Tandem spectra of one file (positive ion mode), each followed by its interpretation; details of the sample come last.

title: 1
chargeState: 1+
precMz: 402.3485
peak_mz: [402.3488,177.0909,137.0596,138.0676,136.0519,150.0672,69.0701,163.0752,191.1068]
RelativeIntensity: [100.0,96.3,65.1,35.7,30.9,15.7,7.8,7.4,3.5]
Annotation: Ranked ion formulas (unconfirmed): C23H49NO2P+ (95% of fragment height). Small ions: 69.0701 C5H9+. tR 9.7 min.

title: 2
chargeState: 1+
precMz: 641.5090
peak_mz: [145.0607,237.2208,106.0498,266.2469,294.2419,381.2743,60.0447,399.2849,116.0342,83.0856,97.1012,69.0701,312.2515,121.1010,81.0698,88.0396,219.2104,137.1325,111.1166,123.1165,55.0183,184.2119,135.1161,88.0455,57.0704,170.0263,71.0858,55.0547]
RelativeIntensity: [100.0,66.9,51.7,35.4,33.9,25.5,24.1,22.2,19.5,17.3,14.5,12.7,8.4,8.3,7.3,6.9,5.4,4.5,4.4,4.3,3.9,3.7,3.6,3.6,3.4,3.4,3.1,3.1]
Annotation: Likely formula C36H68N2O7 ([M+H]+, ion C36H69N2O7+). Class: Carboxylic acids and derivatives. tR 9.7 min.
Possible structures for C36H68N2O7 [M+H]+ (probability): CC(C)CCCCCCCCCCCC(=O)OC(CCCCCCCCCCC(C)C)CC(=O)NCC(=O)NC(CO)C(=O)O (10%) | Topostin D (D640), CCCCCCCCCCCCCC(CC(=O)NCC(=O)NC(CO)C(=O)O)OC(=O)CCCCCCCCCCCC(C)C (8%) | not listed (82%)
Assigned peaks: 399.2849 C21H39N2O5+ | 381.2743 C21H37N2O4+ | 294.2419 C18H32NO2+ | 266.2469 C17H32NO+ | 237.2208 C16H29O+ | 219.2104 C16H27+ | 145.0607 C5H9N2O3+ | 137.1325 C10H17+ | 123.1165 C9H15+ | 121.1010 C9H13+ | 116.0342 C4H6NO3+ | 111.1166 C8H15+ | 106.0498 C3H8NO3+ | 97.1012 C7H13+ | 88.0396 C3H6NO2+ | 83.0856 C6H11+ | 81.0698 C6H9+ | 69.0701 C5H9+ | 60.0447 C2H6NO+

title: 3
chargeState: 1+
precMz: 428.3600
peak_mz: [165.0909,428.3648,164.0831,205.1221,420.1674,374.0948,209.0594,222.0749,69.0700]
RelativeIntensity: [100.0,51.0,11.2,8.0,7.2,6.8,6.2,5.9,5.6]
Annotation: Best ion formula, uncertain: C29H47O2+. What was isolated is the M+1 isotope of that ion. tR 9.8 min.

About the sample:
Organism: Homo sapiens
Acquired on: Q Exactive
Preparation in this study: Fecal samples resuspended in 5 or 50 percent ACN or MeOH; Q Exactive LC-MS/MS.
Material: feces
Extract: 5% acetonitrile
Study: Fecal characterization test dataset
Keywords: feces
